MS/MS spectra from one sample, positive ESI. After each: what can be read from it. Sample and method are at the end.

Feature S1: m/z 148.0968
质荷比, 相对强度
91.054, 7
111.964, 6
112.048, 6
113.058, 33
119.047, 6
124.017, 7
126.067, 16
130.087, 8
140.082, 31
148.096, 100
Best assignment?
Losses from the precursor: H2O to 130.087. No formula scored well. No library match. Elutes at 88 s.

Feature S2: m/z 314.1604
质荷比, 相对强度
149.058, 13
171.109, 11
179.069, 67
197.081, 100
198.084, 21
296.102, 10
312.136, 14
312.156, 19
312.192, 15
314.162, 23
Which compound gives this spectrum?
Formula candidates: C15H24NO6+ 0.09. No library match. Elutes at 85 s.

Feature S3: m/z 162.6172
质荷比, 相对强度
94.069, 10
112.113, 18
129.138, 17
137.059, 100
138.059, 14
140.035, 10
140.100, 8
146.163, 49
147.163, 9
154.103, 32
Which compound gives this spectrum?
No formula scored well. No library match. Elutes at 74 s.

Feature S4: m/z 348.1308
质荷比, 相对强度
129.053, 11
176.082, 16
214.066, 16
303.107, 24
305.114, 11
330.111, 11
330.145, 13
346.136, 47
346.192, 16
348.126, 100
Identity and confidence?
Losses from the precursor: CH3NO to 303.107. No formula scored well. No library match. Elutes at 76 s.

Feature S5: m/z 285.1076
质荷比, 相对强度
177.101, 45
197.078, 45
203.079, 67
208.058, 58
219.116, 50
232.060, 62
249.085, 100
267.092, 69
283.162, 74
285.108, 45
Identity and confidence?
Losses from the precursor: 2 H2O to 249.085. No formula scored well. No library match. Elutes at 81 s.

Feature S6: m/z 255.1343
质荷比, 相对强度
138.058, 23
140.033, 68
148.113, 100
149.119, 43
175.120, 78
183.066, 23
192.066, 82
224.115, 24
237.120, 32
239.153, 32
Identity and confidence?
Small ions: 140.033 C6H6NO3+. No formula scored well. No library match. Elutes at 82 s.

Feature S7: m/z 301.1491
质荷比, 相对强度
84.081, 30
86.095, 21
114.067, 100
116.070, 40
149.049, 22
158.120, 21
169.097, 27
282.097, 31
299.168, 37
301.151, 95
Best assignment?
Small ions: 116.070 C5H10NO2+, 86.095 C5H12N+, 84.081 C5H10N+. Often a marker: 86.095 (leucine or isoleucine immonium), 84.081 (lysine or pipecolate immonium); isomers are possible. No formula scored well. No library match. Elutes at 89 s.

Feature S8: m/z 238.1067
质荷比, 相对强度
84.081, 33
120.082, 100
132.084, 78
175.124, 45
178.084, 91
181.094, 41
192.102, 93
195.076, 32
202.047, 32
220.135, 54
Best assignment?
Likely formula C12H15NO4 ([M+H]+, ion C12H16NO4+). Elutes at 78 s.

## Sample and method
Organism or sample type: Mus musculus
MS platform: maXis
Preparation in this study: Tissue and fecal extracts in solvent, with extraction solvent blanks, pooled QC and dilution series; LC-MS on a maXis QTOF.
Sample metadata: material: feces; treatment: Streptococcus with saline
Data set: CalTech murine model autism study
MassIVE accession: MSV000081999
